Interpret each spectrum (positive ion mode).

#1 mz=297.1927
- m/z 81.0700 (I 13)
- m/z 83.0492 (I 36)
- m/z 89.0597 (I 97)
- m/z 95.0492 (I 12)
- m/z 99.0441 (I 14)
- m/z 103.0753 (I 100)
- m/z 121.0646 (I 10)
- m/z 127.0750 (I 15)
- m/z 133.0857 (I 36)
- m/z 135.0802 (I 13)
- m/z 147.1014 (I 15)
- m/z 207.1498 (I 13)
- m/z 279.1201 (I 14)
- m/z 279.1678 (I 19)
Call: Ion formula probably C14H25N4O3+. Another ion of the same compound would help confirm this. (p = 0.61). Retention time: 2.4 min.
Annotated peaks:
- 81.0700 = C6H9+
- 83.0492 = C5H7O+
- 95.0492 = C6H7O+
- 99.0441 = C5H7O2+ (loss of C9H18N4O)
- 103.0753 = C5H11O2+ (loss of C9H14N4O)
- 121.0646 = C8H9O+ (loss of C6H16N4O2)
- 127.0750 = C7H11O2+ (loss of C7H14N4O)
- 135.0802 = C9H11O+ (loss of C5H14N4O2)
- 147.1014 = C7H15O3+ (loss of C7H10N4)
- 207.1498 = C12H19N2O+ (loss of C2H6N2O2)

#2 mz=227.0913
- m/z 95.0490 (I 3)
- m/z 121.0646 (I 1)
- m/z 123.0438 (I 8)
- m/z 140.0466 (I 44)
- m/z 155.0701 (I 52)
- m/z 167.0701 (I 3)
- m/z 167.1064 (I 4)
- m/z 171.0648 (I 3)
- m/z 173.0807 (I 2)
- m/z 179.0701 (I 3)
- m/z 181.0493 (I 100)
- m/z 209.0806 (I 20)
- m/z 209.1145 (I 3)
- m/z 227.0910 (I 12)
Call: [M+H]+ of C11H14O5; a weak lead is COc1cc(C(=O)CCO)cc(OC)c1O or something close to it. Likely class: Organooxygen compounds. (p = 0.50). Retention time: 2.3 min.
Annotated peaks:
- 123.0438 = C7H7O2+ (loss of C4H8O3)
- 140.0466 = C7H8O3+•
- 155.0701 = C8H11O3+ (loss of C3H4O2)
- 181.0493 = C9H9O4+ (loss of C2H6O)
- 209.0806 = C11H13O4+ (loss of H2O)
- 227.0910 = C11H15O5+ (precursor)
Structure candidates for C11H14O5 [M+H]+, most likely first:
- COc1cc(C(=O)CCO)cc(OC)c1O, p=0.40
- other, p=0.60

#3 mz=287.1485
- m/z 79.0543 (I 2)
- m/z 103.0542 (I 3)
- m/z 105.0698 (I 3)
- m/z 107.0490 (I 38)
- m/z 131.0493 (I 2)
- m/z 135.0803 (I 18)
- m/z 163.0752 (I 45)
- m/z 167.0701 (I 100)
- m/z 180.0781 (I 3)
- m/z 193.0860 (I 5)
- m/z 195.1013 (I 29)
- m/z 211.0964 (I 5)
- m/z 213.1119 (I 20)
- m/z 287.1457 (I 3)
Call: [M+H]+ of C14H22O6; best candidate, uncertain: COc1cc(CCCO)cc(OC)c1OC(CO)CO. Likely class: Benzene and substituted derivatives. (p = 0.68). Retention time: 2.4 min.
Annotated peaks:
- 107.0490 = C7H7O+ (loss of C7H16O5)
- 135.0803 = C9H11O+ (loss of C5H12O5)
- 167.0701 = C9H11O3+ (loss of C5H12O3)
- 193.0860 = C11H13O3+ (loss of C3H10O3)
- 195.1013 = C11H15O3+ (loss of C3H8O3)
- 211.0964 = C11H15O4+ (loss of C3H8O2)
- 213.1119 = C11H17O4+ (loss of C3H6O2)
- 287.1457 = C14H23O6+ (precursor)
Structure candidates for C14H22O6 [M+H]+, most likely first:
- COc1cc(CCCO)cc(OC)c1OC(CO)CO, p=0.68
- other, p=0.32

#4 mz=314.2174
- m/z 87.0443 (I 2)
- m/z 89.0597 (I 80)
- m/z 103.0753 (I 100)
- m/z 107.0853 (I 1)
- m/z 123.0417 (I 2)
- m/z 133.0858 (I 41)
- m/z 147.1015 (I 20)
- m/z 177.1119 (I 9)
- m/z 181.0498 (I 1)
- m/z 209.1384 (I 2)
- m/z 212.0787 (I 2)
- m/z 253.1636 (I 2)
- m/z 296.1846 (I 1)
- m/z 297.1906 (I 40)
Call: [M+NH4]+ of C13H28O7, probably hexaethylene glycol monomethyl ether, COCCOCCOCCOCCOCCOCCO. Likely class: Organooxygen compounds. (p = 0.80). Retention time: 2.4 min.
Annotated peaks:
- 89.0597 = C4H9O2+
- 103.0753 = C5H11O2+ (piece *CCOCCOC)
- 133.0858 = C6H13O3+ (loss of C7H19NO4)
- 147.1015 = C7H15O3+ (piece *CCOCCOCCOC)
- 297.1906 = C13H29O7+ (loss of NH3)
Structure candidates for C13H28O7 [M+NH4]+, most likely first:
- hexaethylene glycol monomethyl ether, COCCOCCOCCOCCOCCOCCO, p=0.80
- other, p=0.20

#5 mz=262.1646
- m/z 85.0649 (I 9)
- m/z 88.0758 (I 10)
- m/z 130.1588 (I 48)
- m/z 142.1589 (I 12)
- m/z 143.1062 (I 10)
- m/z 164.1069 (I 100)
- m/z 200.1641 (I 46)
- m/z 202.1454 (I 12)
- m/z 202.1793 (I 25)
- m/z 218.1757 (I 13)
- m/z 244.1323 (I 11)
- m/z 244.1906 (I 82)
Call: Ion formula probably C12H24NO5+. This scan alone may not settle the call. (p = 0.81). Retention time: 1.9 min.
Annotated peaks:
- 85.0649 = C5H9O+ (loss of C7H15NO4)
- 88.0758 = C4H10NO+ (loss of C8H14O4)
- 130.1588 = C8H20N+ (loss of C4H4O5)
- 142.1589 = C9H20N+ (loss of C3H4O5)
- 143.1062 = C8H15O2+ (loss of C4H9NO3)
- 164.1069 = C10H14NO+ (loss of C2H10O4)
- 200.1641 = C11H22NO2+ (loss of CH2O3)
- 218.1757 = C11H24NO3+ (loss of CO2)

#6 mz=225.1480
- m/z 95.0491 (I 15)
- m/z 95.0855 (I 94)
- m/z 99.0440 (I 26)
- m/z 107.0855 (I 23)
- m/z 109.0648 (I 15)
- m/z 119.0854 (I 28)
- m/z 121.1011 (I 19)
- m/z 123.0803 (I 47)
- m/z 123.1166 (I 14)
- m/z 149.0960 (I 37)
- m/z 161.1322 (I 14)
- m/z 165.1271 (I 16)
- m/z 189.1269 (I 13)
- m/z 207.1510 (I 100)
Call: C13H21O3+; most likely C13H20O3 as [M+H]+. No structure assigned. (p = 0.86). Retention time: 2.4 min.
Annotated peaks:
- 95.0491 = C6H7O+ (loss of C7H14O2)
- 95.0855 = C7H11+ (loss of C6H10O3)
- 99.0440 = C5H7O2+ (loss of C8H14O)
- 107.0855 = C8H11+ (loss of C5H10O3)
- 109.0648 = C7H9O+ (loss of C6H12O2)
- 119.0854 = C9H11+ (loss of C4H10O3)
- 121.1011 = C9H13+ (loss of C4H8O3)
- 123.0803 = C8H11O+ (loss of C5H10O2)
- 123.1166 = C9H15+ (loss of C4H6O3)
- 149.0960 = C10H13O+ (loss of C3H8O2)
- 161.1322 = C12H17+ (loss of CH2O2 + H2O)
- 165.1271 = C11H17O+ (loss of C2H4O2)
- 189.1269 = C13H17O+ (loss of 2 H2O)

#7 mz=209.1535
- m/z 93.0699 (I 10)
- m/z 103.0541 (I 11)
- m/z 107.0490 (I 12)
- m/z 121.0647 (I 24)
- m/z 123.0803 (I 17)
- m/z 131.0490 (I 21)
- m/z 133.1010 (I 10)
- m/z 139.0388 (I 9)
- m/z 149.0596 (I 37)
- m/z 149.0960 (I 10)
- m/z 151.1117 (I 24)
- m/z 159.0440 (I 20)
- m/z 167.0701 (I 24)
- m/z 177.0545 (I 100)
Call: Ion formula C13H21O2+; adduct and structure open. Some main peaks are unassigned, so the spectrum may be mixed. Retention time: 2.4 min.

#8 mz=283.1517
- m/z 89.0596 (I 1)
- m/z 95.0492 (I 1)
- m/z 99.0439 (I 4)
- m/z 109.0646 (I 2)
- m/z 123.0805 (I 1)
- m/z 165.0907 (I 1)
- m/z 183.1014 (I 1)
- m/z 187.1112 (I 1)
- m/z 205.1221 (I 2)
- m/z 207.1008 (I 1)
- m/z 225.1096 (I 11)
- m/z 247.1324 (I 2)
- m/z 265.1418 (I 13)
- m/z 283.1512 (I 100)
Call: Ion formula probably C13H24NaO5+. This scan alone may not settle the call. (p = 0.79). Retention time: 2.3 min.
Annotated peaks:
- 89.0596 = C4H9O2+ (loss of C9H15NaO3)
- 95.0492 = C6H7O+ (loss of C7H17NaO4)
- 99.0439 = C5H7O2+ (loss of C8H17NaO3)
- 109.0646 = C7H9O+ (loss of C6H15NaO4)
- 123.0805 = C8H11O+ (loss of C5H13NaO4)
- 165.0907 = C10H13O2+ (loss of C3H11NaO3)
- 183.1014 = C10H15O3+ (loss of C3H9NaO2)
- 187.1112 = C13H15O+ (loss of H9NaO4)
- 205.1221 = C13H17O2+ (loss of H7NaO3)
- 225.1096 = C10H18NaO4+ (loss of C3H6O)
- 265.1418 = C13H22NaO4+ (loss of H2O)
- 283.1512 = C13H24NaO5+ (precursor)

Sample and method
Organism listed for the study: Homo sapiens
Instrument: Q Exactive
Extract: ethanol
Setting: house
Material: surface swab
Data set: Homechem LCMS data
Keywords: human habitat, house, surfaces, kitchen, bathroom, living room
